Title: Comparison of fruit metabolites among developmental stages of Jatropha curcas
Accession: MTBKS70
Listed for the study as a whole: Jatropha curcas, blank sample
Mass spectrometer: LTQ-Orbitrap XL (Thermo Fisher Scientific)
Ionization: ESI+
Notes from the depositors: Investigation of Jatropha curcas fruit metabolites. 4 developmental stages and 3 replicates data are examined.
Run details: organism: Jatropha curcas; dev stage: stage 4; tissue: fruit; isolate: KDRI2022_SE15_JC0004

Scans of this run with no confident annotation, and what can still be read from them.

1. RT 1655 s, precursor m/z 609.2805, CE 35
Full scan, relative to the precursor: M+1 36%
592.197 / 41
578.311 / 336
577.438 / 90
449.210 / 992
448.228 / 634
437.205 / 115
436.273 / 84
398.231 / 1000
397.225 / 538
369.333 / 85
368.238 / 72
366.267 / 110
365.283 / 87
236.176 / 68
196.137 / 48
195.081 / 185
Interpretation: Tentatively Reserpine, COC(=O)C1C2CC3c4[nH]c5cc(OC)ccc5c4CCN3CC2CC(OC(=O)c2cc(OC)c(OC)c(OC)c2)C1OC (C33H40N2O9, [M+H]+). This scan alone may not settle the call.
Candidates for C33H40N2O9 [M+H]+, with the chance of each: Reserpine, COC(=O)C1C2CC3c4[nH]c5cc(OC)ccc5c4CCN3CC2CC(OC(=O)c2cc(OC)c(OC)c(OC)c2)C1OC: 0.58 | Methoserpidine, COC(=O)C1C2CC3c4[nH]c5ccc(OC)cc5c4CCN3CC2CC(OC(=O)c2cc(OC)c(OC)c(OC)c2)C1OC: 0.04 | none of these: 0.38
Fragment ions: 195.081: C14H11O+ | 368.238: C27H30N+ | 398.231: C24H32NO4+ | 437.205: C25H29N2O5+ | 448.228: C31H30NO2+

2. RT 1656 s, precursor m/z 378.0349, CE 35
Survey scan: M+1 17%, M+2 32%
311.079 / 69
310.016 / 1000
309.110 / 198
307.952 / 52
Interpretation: Likely inorganic or metal-containing ion. This scan alone may not settle the call.

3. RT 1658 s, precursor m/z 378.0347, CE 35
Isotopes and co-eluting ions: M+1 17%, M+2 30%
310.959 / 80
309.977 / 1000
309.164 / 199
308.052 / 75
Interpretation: Likely inorganic or metal-containing ion.

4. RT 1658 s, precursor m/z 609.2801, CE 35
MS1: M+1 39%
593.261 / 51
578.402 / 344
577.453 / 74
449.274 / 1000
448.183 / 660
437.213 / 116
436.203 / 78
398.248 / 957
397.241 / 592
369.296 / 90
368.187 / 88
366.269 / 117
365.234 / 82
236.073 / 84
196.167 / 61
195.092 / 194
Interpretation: Tentatively Reserpine, COC(=O)C1C2CC3c4[nH]c5cc(OC)ccc5c4CCN3CC2CC(OC(=O)c2cc(OC)c(OC)c(OC)c2)C1OC (C33H40N2O9, [M+H]+). This scan alone may not settle the call.
Candidates for C33H40N2O9 [M+H]+, with the chance of each: Reserpine, COC(=O)C1C2CC3c4[nH]c5cc(OC)ccc5c4CCN3CC2CC(OC(=O)c2cc(OC)c(OC)c(OC)c2)C1OC: 0.58 | Methoserpidine, COC(=O)C1C2CC3c4[nH]c5ccc(OC)cc5c4CCN3CC2CC(OC(=O)c2cc(OC)c(OC)c(OC)c2)C1OC: 0.04 | none of these: 0.38
Fragment ions: 195.092: C13H11N2+ | 365.234: C21H33O5+ | 368.187: C22H26NO4+ | 398.248: C28H32NO+

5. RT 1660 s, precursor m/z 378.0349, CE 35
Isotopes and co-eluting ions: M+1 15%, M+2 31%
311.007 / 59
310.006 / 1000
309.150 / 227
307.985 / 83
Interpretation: Likely inorganic or metal-containing ion. This scan alone may not settle the call.

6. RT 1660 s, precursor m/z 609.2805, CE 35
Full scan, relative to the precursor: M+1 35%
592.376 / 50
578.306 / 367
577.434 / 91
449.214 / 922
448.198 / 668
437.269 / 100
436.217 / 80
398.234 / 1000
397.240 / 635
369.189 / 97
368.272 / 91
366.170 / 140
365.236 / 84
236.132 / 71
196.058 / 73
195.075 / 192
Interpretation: Tentatively Reserpine, COC(=O)C1C2CC3c4[nH]c5cc(OC)ccc5c4CCN3CC2CC(OC(=O)c2cc(OC)c(OC)c(OC)c2)C1OC (C33H40N2O9, [M+H]+). This scan alone may not settle the call.
Candidates for C33H40N2O9 [M+H]+, with the chance of each: Reserpine, COC(=O)C1C2CC3c4[nH]c5cc(OC)ccc5c4CCN3CC2CC(OC(=O)c2cc(OC)c(OC)c(OC)c2)C1OC: 0.52 | Methoserpidine, COC(=O)C1C2CC3c4[nH]c5ccc(OC)cc5c4CCN3CC2CC(OC(=O)c2cc(OC)c(OC)c(OC)c2)C1OC: 0.06 | none of these: 0.42
Fragment ions: 195.075: C9H11N2O3+ | 366.170: C22H24NO4+ | 398.234: C24H32NO4+ | 437.269: C28H37O4+ | 448.198: C23H30NO8+

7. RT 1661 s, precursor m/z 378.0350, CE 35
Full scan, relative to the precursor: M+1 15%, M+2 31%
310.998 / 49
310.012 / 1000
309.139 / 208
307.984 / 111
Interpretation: Likely inorganic or metal-containing ion. This scan alone may not settle the call.

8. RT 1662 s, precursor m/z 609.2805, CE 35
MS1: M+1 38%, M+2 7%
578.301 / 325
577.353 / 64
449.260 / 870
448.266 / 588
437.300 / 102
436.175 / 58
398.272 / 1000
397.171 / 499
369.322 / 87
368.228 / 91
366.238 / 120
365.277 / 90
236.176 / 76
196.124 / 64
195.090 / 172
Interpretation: Tentatively Reserpine, COC(=O)C1C2CC3c4[nH]c5cc(OC)ccc5c4CCN3CC2CC(OC(=O)c2cc(OC)c(OC)c(OC)c2)C1OC (C33H40N2O9, [M+H]+). This scan alone may not settle the call.
Candidates for C33H40N2O9 [M+H]+, with the chance of each: Reserpine, COC(=O)C1C2CC3c4[nH]c5cc(OC)ccc5c4CCN3CC2CC(OC(=O)c2cc(OC)c(OC)c(OC)c2)C1OC: 0.52 | Methoserpidine, COC(=O)C1C2CC3c4[nH]c5ccc(OC)cc5c4CCN3CC2CC(OC(=O)c2cc(OC)c(OC)c(OC)c2)C1OC: 0.06 | none of these: 0.42
Fragment ions: 436.175: C25H26NO6+

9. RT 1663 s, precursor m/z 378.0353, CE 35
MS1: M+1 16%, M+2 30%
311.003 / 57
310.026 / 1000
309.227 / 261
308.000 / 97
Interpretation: Likely inorganic or metal-containing ion. This scan alone may not settle the call.

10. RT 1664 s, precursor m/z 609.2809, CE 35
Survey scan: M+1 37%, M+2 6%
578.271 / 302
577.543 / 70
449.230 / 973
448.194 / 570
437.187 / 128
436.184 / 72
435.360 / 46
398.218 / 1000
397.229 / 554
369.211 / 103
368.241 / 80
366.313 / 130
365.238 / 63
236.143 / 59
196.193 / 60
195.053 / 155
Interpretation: Tentatively Reserpine, COC(=O)C1C2CC3c4[nH]c5cc(OC)ccc5c4CCN3CC2CC(OC(=O)c2cc(OC)c(OC)c(OC)c2)C1OC (C33H40N2O9, [M+H]+). This scan alone may not settle the call.
Candidates for C33H40N2O9 [M+H]+, with the chance of each: Reserpine, COC(=O)C1C2CC3c4[nH]c5cc(OC)ccc5c4CCN3CC2CC(OC(=O)c2cc(OC)c(OC)c(OC)c2)C1OC: 0.52 | Methoserpidine, COC(=O)C1C2CC3c4[nH]c5ccc(OC)cc5c4CCN3CC2CC(OC(=O)c2cc(OC)c(OC)c(OC)c2)C1OC: 0.06 | none of these: 0.42
Fragment ions: 236.143: C17H18N+ | 368.241: C20H34NO5+ | 397.229: C27H29N2O+ | 398.218: C20H32NO7+

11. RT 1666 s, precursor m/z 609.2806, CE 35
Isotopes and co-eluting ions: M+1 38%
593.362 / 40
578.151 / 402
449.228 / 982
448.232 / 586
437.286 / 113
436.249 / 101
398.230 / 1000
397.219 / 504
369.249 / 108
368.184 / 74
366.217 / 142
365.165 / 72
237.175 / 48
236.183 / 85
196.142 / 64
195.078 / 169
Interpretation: Tentatively Reserpine, COC(=O)C1C2CC3c4[nH]c5cc(OC)ccc5c4CCN3CC2CC(OC(=O)c2cc(OC)c(OC)c(OC)c2)C1OC (C33H40N2O9, [M+H]+). This scan alone may not settle the call.
Candidates for C33H40N2O9 [M+H]+, with the chance of each: Reserpine, COC(=O)C1C2CC3c4[nH]c5cc(OC)ccc5c4CCN3CC2CC(OC(=O)c2cc(OC)c(OC)c(OC)c2)C1OC: 0.52 | Methoserpidine, COC(=O)C1C2CC3c4[nH]c5ccc(OC)cc5c4CCN3CC2CC(OC(=O)c2cc(OC)c(OC)c(OC)c2)C1OC: 0.06 | none of these: 0.42
Fragment ions: 195.078: C9H11N2O3+ | 368.184: C22H26NO4+ | 398.230: C24H32NO4+ | 436.249: C27H34NO4+ | 437.286: C32H37O+ | 448.232: C24H34NO7+ | 449.228: C23H33N2O7+

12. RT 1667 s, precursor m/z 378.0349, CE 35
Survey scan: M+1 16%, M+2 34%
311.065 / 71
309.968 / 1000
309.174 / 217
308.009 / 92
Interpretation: Likely inorganic or metal-containing ion. This scan alone may not settle the call.

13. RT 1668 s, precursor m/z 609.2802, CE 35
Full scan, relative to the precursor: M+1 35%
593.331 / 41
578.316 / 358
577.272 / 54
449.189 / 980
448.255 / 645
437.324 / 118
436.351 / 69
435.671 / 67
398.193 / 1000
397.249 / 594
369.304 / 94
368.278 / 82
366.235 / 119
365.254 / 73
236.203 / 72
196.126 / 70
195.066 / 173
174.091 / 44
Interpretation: [M+H]+ of C33H40N2O9; a weak lead is Reserpine, COC(=O)C1C2CC3c4[nH]c5cc(OC)ccc5c4CCN3CC2CC(OC(=O)c2cc(OC)c(OC)c(OC)c2)C1OC or something close to it.
Candidates for C33H40N2O9 [M+H]+, with the chance of each: Reserpine, COC(=O)C1C2CC3c4[nH]c5cc(OC)ccc5c4CCN3CC2CC(OC(=O)c2cc(OC)c(OC)c(OC)c2)C1OC: 0.32 | Methoserpidine, COC(=O)C1C2CC3c4[nH]c5ccc(OC)cc5c4CCN3CC2CC(OC(=O)c2cc(OC)c(OC)c(OC)c2)C1OC: 0.07 | none of these: 0.61
Fragment ions: 174.091: C11H12NO+ | 195.066: C10H11O4+ | 236.203: C15H26NO+ | 397.249: C24H33N2O3+ | 449.189: C22H29N2O8+

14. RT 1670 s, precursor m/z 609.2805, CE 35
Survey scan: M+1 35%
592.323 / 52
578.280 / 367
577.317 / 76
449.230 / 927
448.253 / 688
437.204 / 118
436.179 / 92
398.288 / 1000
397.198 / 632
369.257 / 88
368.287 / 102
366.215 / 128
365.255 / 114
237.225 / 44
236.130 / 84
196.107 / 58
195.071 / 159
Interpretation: Tentatively Reserpine, COC(=O)C1C2CC3c4[nH]c5cc(OC)ccc5c4CCN3CC2CC(OC(=O)c2cc(OC)c(OC)c(OC)c2)C1OC (C33H40N2O9, [M+H]+). This scan alone may not settle the call.
Candidates for C33H40N2O9 [M+H]+, with the chance of each: Reserpine, COC(=O)C1C2CC3c4[nH]c5cc(OC)ccc5c4CCN3CC2CC(OC(=O)c2cc(OC)c(OC)c(OC)c2)C1OC: 0.52 | Methoserpidine, COC(=O)C1C2CC3c4[nH]c5ccc(OC)cc5c4CCN3CC2CC(OC(=O)c2cc(OC)c(OC)c(OC)c2)C1OC: 0.06 | none of these: 0.42
Fragment ions: 236.130: C13H18NO3+ | 398.288: C29H36N+ | 436.179: C25H26NO6+

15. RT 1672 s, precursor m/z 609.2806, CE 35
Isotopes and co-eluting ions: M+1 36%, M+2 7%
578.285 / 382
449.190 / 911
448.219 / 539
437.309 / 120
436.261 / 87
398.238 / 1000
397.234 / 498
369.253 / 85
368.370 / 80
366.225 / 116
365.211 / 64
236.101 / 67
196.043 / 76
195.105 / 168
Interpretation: Best ion formula, uncertain: C33H41N2O9+. This scan alone may not settle the call.
Fragment ions: 366.225: C20H32NO5+ | 369.253: C23H33N2O2+ | 436.261: C31H34NO+ | 449.190: C22H29N2O8+

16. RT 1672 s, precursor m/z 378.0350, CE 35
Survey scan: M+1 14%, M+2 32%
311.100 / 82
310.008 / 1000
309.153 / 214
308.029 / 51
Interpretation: Likely inorganic or metal-containing ion. This scan alone may not settle the call.

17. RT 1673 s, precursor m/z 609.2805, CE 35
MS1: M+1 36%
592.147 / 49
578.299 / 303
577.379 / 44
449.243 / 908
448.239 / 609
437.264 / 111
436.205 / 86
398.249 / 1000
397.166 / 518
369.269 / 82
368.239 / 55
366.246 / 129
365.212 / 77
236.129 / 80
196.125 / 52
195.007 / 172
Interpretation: Tentatively Reserpine, COC(=O)C1C2CC3c4[nH]c5cc(OC)ccc5c4CCN3CC2CC(OC(=O)c2cc(OC)c(OC)c(OC)c2)C1OC (C33H40N2O9, [M+H]+). This scan alone may not settle the call.
Candidates for C33H40N2O9 [M+H]+, with the chance of each: Reserpine, COC(=O)C1C2CC3c4[nH]c5cc(OC)ccc5c4CCN3CC2CC(OC(=O)c2cc(OC)c(OC)c(OC)c2)C1OC: 0.52 | Methoserpidine, COC(=O)C1C2CC3c4[nH]c5ccc(OC)cc5c4CCN3CC2CC(OC(=O)c2cc(OC)c(OC)c(OC)c2)C1OC: 0.06 | none of these: 0.42
Fragment ions: 236.129: C13H18NO3+ | 365.212: C24H29O3+ | 368.239: C27H30N+ | 397.166: C23H25O6+ | 398.249: C28H32NO+ | 449.243: C27H33N2O4+

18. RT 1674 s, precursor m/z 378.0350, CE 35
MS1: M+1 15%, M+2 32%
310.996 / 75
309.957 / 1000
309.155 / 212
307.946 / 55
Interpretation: Likely inorganic or metal-containing ion. This scan alone may not settle the call.

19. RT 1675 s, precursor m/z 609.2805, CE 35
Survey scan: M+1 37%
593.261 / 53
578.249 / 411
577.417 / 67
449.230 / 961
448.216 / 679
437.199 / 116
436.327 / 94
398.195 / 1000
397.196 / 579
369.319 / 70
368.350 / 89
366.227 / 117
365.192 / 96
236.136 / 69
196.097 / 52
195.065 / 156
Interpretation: Tentatively Reserpine, COC(=O)C1C2CC3c4[nH]c5cc(OC)ccc5c4CCN3CC2CC(OC(=O)c2cc(OC)c(OC)c(OC)c2)C1OC (C33H40N2O9, [M+H]+). This scan alone may not settle the call.
Candidates for C33H40N2O9 [M+H]+, with the chance of each: Reserpine, COC(=O)C1C2CC3c4[nH]c5cc(OC)ccc5c4CCN3CC2CC(OC(=O)c2cc(OC)c(OC)c(OC)c2)C1OC: 0.52 | Methoserpidine, COC(=O)C1C2CC3c4[nH]c5ccc(OC)cc5c4CCN3CC2CC(OC(=O)c2cc(OC)c(OC)c(OC)c2)C1OC: 0.06 | none of these: 0.42
Fragment ions: 195.065: C10H11O4+ | 196.097: C10H14NO3+ | 366.227: C20H32NO5+ | 398.195: C23H28NO5+ | 437.199: C26H29O6+

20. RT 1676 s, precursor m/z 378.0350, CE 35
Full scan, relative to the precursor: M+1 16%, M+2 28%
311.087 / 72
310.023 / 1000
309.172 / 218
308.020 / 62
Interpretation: Likely inorganic or metal-containing ion. This scan alone may not settle the call.

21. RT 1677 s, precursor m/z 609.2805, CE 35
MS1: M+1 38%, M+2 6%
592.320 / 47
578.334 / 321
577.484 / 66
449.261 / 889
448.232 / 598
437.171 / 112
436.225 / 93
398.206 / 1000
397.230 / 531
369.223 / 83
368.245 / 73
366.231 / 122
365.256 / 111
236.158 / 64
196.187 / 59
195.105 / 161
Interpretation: Tentatively Reserpine, COC(=O)C1C2CC3c4[nH]c5cc(OC)ccc5c4CCN3CC2CC(OC(=O)c2cc(OC)c(OC)c(OC)c2)C1OC (C33H40N2O9, [M+H]+). This scan alone may not settle the call.
Candidates for C33H40N2O9 [M+H]+, with the chance of each: Reserpine, COC(=O)C1C2CC3c4[nH]c5cc(OC)ccc5c4CCN3CC2CC(OC(=O)c2cc(OC)c(OC)c(OC)c2)C1OC: 0.52 | Methoserpidine, COC(=O)C1C2CC3c4[nH]c5ccc(OC)cc5c4CCN3CC2CC(OC(=O)c2cc(OC)c(OC)c(OC)c2)C1OC: 0.06 | none of these: 0.42
Fragment ions: 368.245: C20H34NO5+ | 436.225: C30H30NO2+ | 437.171: C24H25N2O6+

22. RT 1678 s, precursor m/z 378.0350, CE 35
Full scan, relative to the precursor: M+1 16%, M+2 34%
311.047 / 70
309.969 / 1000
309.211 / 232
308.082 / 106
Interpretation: Likely inorganic or metal-containing ion. This scan alone may not settle the call.

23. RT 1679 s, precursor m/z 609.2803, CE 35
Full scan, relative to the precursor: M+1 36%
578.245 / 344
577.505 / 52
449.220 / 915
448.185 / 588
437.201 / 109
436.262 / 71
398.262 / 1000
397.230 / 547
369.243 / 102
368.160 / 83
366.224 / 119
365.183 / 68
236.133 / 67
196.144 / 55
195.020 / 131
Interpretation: Best ion formula, uncertain: C33H41N2O9+. This scan alone may not settle the call.
Fragment ions: 366.224: C27H28N+ | 369.243: C24H33O3+ | 436.262: C31H34NO+

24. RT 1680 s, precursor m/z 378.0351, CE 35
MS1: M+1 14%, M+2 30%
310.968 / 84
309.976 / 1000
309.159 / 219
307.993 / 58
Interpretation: Likely inorganic or metal-containing ion.

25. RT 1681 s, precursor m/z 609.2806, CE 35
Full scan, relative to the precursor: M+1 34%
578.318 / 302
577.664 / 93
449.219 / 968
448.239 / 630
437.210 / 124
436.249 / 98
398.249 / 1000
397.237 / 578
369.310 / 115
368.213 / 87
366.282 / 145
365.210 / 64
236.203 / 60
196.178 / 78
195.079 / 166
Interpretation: Tentatively Reserpine, COC(=O)C1C2CC3c4[nH]c5cc(OC)ccc5c4CCN3CC2CC(OC(=O)c2cc(OC)c(OC)c(OC)c2)C1OC (C33H40N2O9, [M+H]+). This scan alone may not settle the call.
Candidates for C33H40N2O9 [M+H]+, with the chance of each: Reserpine, COC(=O)C1C2CC3c4[nH]c5cc(OC)ccc5c4CCN3CC2CC(OC(=O)c2cc(OC)c(OC)c(OC)c2)C1OC: 0.52 | Methoserpidine, COC(=O)C1C2CC3c4[nH]c5ccc(OC)cc5c4CCN3CC2CC(OC(=O)c2cc(OC)c(OC)c(OC)c2)C1OC: 0.06 | none of these: 0.42
Fragment ions: 195.079: C14H11O+ | 366.282: C25H36NO+ | 398.249: C28H32NO+ | 436.249: C27H34NO4+
